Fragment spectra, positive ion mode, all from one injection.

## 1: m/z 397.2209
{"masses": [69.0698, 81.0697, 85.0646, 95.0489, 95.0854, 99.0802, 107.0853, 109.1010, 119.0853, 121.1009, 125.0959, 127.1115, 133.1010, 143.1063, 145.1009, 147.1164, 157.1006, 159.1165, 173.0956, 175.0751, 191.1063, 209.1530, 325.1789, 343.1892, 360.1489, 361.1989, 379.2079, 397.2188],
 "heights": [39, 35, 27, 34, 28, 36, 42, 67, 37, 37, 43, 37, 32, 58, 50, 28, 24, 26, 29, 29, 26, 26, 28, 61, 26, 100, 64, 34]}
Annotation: Likely formula C21H32O7 ([M+H]+, ion C21H33O7+). Retention 3.7 min.
Annotated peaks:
  m/z 69.0698 C5H9+
  m/z 81.0697 C6H9+
  m/z 85.0646 C5H9O+
  m/z 95.0489 C6H7O+
  m/z 95.0854 C7H11+
  m/z 99.0802 C6H11O+
  m/z 107.0853 C8H11+
  m/z 109.1010 C8H13+
  m/z 119.0853 C9H11+
  m/z 125.0959 C8H13O+
  m/z 127.1115 C8H15O+
  m/z 143.1063 C8H15O2+
  m/z 145.1009 C11H13+
  m/z 157.1006 C12H13+
  m/z 159.1165 C12H15+
  m/z 173.0956 C12H13O+
  m/z 175.0751 C11H11O2+
  m/z 191.1063 C12H15O2+
  m/z 209.1530 C13H21O2+
  m/z 325.1789 C21H25O3+
  m/z 343.1892 C21H27O4+
  m/z 361.1989 C21H29O5+
  m/z 397.2188 precursor

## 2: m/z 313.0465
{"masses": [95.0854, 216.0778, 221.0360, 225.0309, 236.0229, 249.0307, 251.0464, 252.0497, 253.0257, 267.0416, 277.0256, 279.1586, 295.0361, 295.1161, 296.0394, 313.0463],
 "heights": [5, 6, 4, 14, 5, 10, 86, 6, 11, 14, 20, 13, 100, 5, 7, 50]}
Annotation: Likely formula C14H13ClO6 ([M+H]+, ion C14H14ClO6+). Retention 3.7 min.
Annotated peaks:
  m/z 95.0854 C7H11+
  m/z 221.0360 C12H10ClO2+
  m/z 225.0309 C11H10ClO3+
  m/z 249.0307 C13H10ClO3+
  m/z 251.0464 C13H12ClO3+
  m/z 253.0257 C12H10ClO4+
  m/z 267.0416 C13H12ClO4+
  m/z 277.0256 C14H10ClO4+
  m/z 295.0361 C14H12ClO5+
  m/z 313.0463 precursor

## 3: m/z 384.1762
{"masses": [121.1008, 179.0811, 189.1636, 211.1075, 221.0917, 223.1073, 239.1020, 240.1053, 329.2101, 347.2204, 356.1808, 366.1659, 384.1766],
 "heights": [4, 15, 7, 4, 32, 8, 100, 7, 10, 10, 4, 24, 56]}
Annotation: Likely formula C17H25N3O7 ([M+H]+, ion C17H26N3O7+). Likely class: Carboxylic acids and derivatives. Retention 3.7 min.
Annotated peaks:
  m/z 179.0811 C9H11N2O2+
  m/z 189.1636 C14H21+
  m/z 211.1075 C10H15N2O3+
  m/z 221.0917 C11H13N2O3+
  m/z 223.1073 C11H15N2O3+
  m/z 239.1020 C11H15N2O4+
  m/z 356.1808 C16H26N3O6+
  m/z 366.1659 C17H24N3O6+
  m/z 384.1766 precursor

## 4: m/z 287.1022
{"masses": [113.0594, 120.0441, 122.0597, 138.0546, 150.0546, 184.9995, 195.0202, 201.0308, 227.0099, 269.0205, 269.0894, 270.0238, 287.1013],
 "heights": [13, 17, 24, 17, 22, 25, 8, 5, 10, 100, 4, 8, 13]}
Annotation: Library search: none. No formula scored well. Fragments with one fitting formula: 138.0546 C7H8NO2+, 122.0597 C7H8NO+, 113.0594 C6H9O2+. Retention 3.7 min.

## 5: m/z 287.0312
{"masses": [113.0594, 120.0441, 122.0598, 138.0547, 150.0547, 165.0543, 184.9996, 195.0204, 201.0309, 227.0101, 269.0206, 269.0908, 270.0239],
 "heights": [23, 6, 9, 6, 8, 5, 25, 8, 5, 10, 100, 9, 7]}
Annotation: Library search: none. Ranked ion formulas (unconfirmed): C11H12O7P+ (score 0.85, explains 60%); C12H12ClO6+ (score 0.15, explains 60%). The first would be C11H11O7P as [M+H]+. If C11H12O7P+: main product ions: 269.0206 C11H10O6P+, 227.0101 C9H8O5P+, 201.0309 C8H10O4P+, 195.0204 C9H8O3P+, 184.9996 C7H6O4P+, 165.0543 C9H9O3+, 113.0594 C6H9O2+. Losses from the precursor: H2O to 269.0206. Retention 3.7 min.

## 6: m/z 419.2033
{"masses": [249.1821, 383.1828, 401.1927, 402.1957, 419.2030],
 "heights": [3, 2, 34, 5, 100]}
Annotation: Likely formula C21H32O7 ([M+Na]+, ion C21H32NaO7+). Retention 3.7 min.
Annotated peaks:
  m/z 249.1821 C14H26NaO2+
  m/z 401.1927 C21H30NaO6+
  m/z 419.2030 precursor

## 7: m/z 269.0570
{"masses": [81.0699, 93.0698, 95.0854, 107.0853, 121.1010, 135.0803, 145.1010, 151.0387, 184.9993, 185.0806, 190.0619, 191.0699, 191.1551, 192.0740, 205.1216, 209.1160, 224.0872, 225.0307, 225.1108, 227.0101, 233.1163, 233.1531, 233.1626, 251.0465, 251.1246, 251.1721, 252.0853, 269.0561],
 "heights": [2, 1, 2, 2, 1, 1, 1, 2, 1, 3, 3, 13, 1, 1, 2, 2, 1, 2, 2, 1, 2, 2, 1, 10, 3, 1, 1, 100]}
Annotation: Likely formula C13H13ClO4 ([M+H]+, ion C13H14ClO4+). Retention 3.7 min.
Structure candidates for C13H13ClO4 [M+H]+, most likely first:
  Cc1cc(O)c2c(=O)cc(CC(O)CCl)oc2c1 (in silico): 0.05
  Cc1cc(O)cc2oc(CC(O)CCl)cc(=O)c12 (in silico): 0.05
  other: 0.90
Annotated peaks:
  m/z 81.0699 C6H9+
  m/z 93.0698 C7H9+
  m/z 95.0854 C7H11+
  m/z 107.0853 C8H11+
  m/z 135.0803 C9H11O+
  m/z 145.1010 C11H13+
  m/z 151.0387 C8H7O3+
  m/z 184.9993 C8H6ClO3+
  m/z 185.0806 C9H13O4+
  m/z 190.0619 C11H10O3+•
  m/z 191.0699 C11H11O3+
  m/z 225.0307 C11H10ClO3+
  m/z 227.0101 C10H8ClO4+
  m/z 251.0465 C13H12ClO3+
  m/z 269.0561 precursor

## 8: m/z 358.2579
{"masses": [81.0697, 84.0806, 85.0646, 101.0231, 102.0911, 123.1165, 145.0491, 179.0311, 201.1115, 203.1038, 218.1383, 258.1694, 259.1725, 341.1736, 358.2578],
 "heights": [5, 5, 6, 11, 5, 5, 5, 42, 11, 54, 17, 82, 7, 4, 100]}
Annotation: Best ion formula, uncertain: C19H36NO5+. Retention 3.7 min.
Structure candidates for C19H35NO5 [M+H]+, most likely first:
  CCC(CC)(C(=O)OC)C(=O)OCCN1C(C)(C)CC(O)CC1(C)C: 0.11
  CCCCOC(=O)CCC(=O)OCCN1C(C)(C)CC(O)CC1(C)C (in silico): 0.08
  other: 0.81
Annotated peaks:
  m/z 81.0697 C6H9+
  m/z 84.0806 C5H10N+
  m/z 85.0646 C5H9O+
  m/z 101.0231 C4H5O3+
  m/z 102.0911 C5H12NO+
  m/z 123.1165 C9H15+
  m/z 145.0491 C6H9O4+
  m/z 201.1115 C10H17O4+
  m/z 218.1383 C10H20NO4+
  m/z 258.1694 C13H24NO4+
  m/z 358.2578 precursor

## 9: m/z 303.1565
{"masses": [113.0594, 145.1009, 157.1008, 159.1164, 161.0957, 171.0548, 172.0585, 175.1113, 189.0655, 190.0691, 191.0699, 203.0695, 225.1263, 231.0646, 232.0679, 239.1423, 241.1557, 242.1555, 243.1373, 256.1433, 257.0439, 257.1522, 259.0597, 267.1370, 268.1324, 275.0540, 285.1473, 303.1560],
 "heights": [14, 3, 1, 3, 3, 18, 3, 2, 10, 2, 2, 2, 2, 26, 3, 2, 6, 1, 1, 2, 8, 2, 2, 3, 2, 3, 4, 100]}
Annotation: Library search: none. No formula scored well. Fragments with one fitting formula: 159.1164 C12H15+, 145.1009 C11H13+, 113.0594 C6H9O2+. Retention 3.8 min.

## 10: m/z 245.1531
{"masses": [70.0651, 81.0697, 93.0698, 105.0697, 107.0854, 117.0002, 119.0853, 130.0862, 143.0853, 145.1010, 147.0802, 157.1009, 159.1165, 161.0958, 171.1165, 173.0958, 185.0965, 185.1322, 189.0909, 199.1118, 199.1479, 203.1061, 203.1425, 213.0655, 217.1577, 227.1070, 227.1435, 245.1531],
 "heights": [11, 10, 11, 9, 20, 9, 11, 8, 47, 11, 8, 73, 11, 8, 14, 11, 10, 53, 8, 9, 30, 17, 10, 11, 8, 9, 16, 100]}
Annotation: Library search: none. No formula scored well. Losses from the precursor: H2O to 227.1435, C3H6 to 203.1061, CH2O2 to 199.1479, C2H4O2 to 185.1322. Fragments with one fitting formula: 171.1165 C13H15+, 159.1165 C12H15+, 157.1009 C12H13+, 145.1010 C11H13+, 143.0853 C11H11+, 119.0853 C9H11+, 107.0854 C8H11+, 105.0697 C8H9+, 93.0698 C7H9+, 81.0697 C6H9+, 70.0651 C4H8N+. Retention 3.8 min.

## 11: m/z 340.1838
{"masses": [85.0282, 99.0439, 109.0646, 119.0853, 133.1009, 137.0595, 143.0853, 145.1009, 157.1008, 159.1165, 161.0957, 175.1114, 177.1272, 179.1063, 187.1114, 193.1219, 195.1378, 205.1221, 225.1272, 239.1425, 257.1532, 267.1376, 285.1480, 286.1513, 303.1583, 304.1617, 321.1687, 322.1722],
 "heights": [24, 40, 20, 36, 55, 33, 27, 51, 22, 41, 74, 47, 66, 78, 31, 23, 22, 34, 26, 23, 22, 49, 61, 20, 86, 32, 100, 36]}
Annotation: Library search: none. No formula scored well. Fragments with one fitting formula: 159.1165 C12H15+, 157.1008 C12H13+, 145.1009 C11H13+, 143.0853 C11H11+, 137.0595 C8H9O2+, 119.0853 C9H11+, 109.0646 C7H9O+, 99.0439 C5H7O2+, 85.0282 C4H5O2+. Retention 3.8 min.

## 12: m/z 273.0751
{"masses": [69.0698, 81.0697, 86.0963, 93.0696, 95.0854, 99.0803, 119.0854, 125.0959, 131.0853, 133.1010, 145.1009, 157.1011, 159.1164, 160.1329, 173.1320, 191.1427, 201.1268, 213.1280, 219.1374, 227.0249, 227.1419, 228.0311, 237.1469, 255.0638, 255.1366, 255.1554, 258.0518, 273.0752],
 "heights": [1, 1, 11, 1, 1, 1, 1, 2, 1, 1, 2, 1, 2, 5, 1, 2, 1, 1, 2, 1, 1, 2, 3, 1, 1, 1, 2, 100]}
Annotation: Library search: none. No formula scored well. Fragments with one fitting formula: 131.0853 C10H11+, 119.0854 C9H11+, 99.0803 C6H11O+, 95.0854 C7H11+, 93.0696 C7H9+, 86.0963 C5H12N+, 81.0697 C6H9+, 69.0698 C5H9+. Retention 3.8 min.

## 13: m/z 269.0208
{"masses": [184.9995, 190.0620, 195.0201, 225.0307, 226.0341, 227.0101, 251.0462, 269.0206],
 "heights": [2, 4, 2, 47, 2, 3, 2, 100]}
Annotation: Likely metal adduct ion. Retention 3.8 min.

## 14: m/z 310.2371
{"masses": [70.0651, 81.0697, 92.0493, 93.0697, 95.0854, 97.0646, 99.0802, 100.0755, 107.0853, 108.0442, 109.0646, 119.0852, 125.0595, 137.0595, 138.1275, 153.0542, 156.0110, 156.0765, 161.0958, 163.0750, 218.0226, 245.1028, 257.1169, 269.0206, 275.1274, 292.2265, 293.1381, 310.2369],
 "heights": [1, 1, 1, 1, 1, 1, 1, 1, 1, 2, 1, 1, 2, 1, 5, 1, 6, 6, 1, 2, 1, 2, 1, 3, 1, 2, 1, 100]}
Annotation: Best ion formula, uncertain: C18H32NO3+. Retention 3.8 min.
Annotated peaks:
  m/z 70.0651 C4H8N+
  m/z 81.0697 C6H9+
  m/z 92.0493 C6H6N+
  m/z 93.0697 C7H9+
  m/z 95.0854 C7H11+
  m/z 97.0646 C6H9O+
  m/z 99.0802 C6H11O+
  m/z 100.0755 C5H10NO+
  m/z 107.0853 C8H11+
  m/z 108.0442 C6H6NO+
  m/z 109.0646 C7H9O+
  m/z 119.0852 C9H11+
  m/z 125.0595 C7H9O2+
  m/z 137.0595 C8H9O2+
  m/z 138.1275 C9H16N+
  m/z 153.0542 C8H9O3+
  m/z 161.0958 C11H13O+
  m/z 163.0750 C10H11O2+
  m/z 292.2265 C18H30NO2+
  m/z 310.2369 precursor

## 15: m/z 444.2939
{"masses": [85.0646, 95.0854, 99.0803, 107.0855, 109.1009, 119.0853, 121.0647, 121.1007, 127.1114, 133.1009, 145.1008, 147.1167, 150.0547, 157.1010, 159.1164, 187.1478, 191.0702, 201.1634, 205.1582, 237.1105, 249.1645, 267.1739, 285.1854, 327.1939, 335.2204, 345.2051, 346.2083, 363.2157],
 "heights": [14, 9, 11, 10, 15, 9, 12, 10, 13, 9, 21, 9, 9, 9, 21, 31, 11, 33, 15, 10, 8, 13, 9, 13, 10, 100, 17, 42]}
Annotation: Best ion formula, uncertain: C23H42NO7+. This ion alone may not settle the call. Retention 3.8 min.
Annotated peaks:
  m/z 85.0646 C5H9O+
  m/z 95.0854 C7H11+
  m/z 99.0803 C6H11O+
  m/z 107.0855 C8H11+
  m/z 109.1009 C8H13+
  m/z 119.0853 C9H11+
  m/z 121.0647 C8H9O+
  m/z 127.1114 C8H15O+
  m/z 145.1008 C11H13+
  m/z 150.0547 C8H8NO2+
  m/z 157.1010 C12H13+
  m/z 159.1164 C12H15+
  m/z 187.1478 C14H19+
  m/z 191.0702 C11H11O3+
  m/z 201.1634 C15H21+
  m/z 205.1582 C14H21O+
  m/z 327.1939 C21H27O3+
  m/z 335.2204 C20H31O4+
  m/z 345.2051 C21H29O4+
  m/z 363.2157 C21H31O5+

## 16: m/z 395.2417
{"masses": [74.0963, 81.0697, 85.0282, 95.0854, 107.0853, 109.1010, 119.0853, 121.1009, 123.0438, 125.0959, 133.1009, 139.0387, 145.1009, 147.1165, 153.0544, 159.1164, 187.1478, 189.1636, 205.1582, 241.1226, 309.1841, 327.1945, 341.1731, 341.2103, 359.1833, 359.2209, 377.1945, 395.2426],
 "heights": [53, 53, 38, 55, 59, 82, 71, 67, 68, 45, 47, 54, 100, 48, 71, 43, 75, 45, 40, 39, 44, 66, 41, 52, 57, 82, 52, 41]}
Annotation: Likely formula C22H34O6 ([M+H]+, ion C22H35O6+). Likely class: Prenol lipids. Retention 3.9 min.
Structure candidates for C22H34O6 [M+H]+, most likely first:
  Guignardone W, COC1CC(O)C2=C(CC3C(C(C)=CCC(O)C(C)(C)O)CCC3(C)O2)C1=O: 0.35
  other: 0.65
Annotated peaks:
  m/z 81.0697 C6H9+
  m/z 85.0282 C4H5O2+
  m/z 95.0854 C7H11+
  m/z 107.0853 C8H11+
  m/z 109.1010 C8H13+
  m/z 119.0853 C9H11+
  m/z 123.0438 C7H7O2+
  m/z 125.0959 C8H13O+
  m/z 139.0387 C7H7O3+
  m/z 145.1009 C11H13+
  m/z 153.0544 C8H9O3+
  m/z 159.1164 C12H15+
  m/z 187.1478 C14H19+
  m/z 189.1636 C14H21+
  m/z 205.1582 C14H21O+
  m/z 309.1841 C21H25O2+
  m/z 327.1945 C21H27O3+
  m/z 341.2103 C22H29O3+
  m/z 359.2209 C22H31O4+
  m/z 395.2426 precursor

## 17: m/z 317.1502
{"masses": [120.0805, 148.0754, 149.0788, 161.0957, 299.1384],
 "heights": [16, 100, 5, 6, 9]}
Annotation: Best ion formula, uncertain: C17H21N2O4+. Retention 3.9 min.
Annotated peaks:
  m/z 120.0805 C8H10N+
  m/z 148.0754 C9H10NO+
  m/z 161.0957 C11H13O+
  m/z 299.1384 C17H19N2O3+

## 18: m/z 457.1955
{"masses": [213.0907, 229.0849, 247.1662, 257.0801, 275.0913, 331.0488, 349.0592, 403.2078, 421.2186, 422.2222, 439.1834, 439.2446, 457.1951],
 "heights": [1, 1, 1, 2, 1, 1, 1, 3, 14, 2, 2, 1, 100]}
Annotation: Best ion formula, uncertain: C24H29N2O7+. A better scan would help confirm this. Retention 3.9 min.

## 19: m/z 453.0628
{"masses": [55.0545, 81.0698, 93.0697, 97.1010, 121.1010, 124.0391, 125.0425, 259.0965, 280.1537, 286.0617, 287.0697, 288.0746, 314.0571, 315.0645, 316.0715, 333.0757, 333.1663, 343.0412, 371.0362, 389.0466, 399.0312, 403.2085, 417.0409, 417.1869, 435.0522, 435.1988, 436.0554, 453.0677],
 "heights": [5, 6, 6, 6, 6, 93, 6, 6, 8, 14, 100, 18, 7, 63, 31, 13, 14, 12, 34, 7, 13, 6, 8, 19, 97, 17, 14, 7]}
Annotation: Likely formula C23H16O8S ([M+H]+, ion C23H17O8S+). A better scan would help confirm this. Retention 3.9 min.
Annotated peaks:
  m/z 55.0545 C4H7+
  m/z 93.0697 C7H9+
  m/z 286.0617 C19H10O3+•
  m/z 287.0697 C19H11O3+
  m/z 315.0645 C20H11O4+
  m/z 316.0715 C20H12O4+•
  m/z 333.0757 C20H13O5+
  m/z 343.0412 C21H11O3S+
  m/z 389.0466 C22H13O5S+
  m/z 417.0409 C23H13O6S+
  m/z 435.0522 C23H15O7S+
  m/z 453.0677 precursor

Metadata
Source: Alternaria
Mass spectrometer: Q Exactive
Preparation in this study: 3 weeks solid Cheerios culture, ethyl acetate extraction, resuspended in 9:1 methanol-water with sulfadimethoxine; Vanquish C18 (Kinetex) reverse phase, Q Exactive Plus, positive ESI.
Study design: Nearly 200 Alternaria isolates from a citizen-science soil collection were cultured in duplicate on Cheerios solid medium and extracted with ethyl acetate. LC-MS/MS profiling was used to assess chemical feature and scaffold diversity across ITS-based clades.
Extract: ethyl acetate
Material: fungal culture extract
Method: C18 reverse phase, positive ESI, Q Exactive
Time: 3 weeks
Dataset: Chemical and Genetic Fungal Diversity
Tags: LCMS, ALTERNARIA
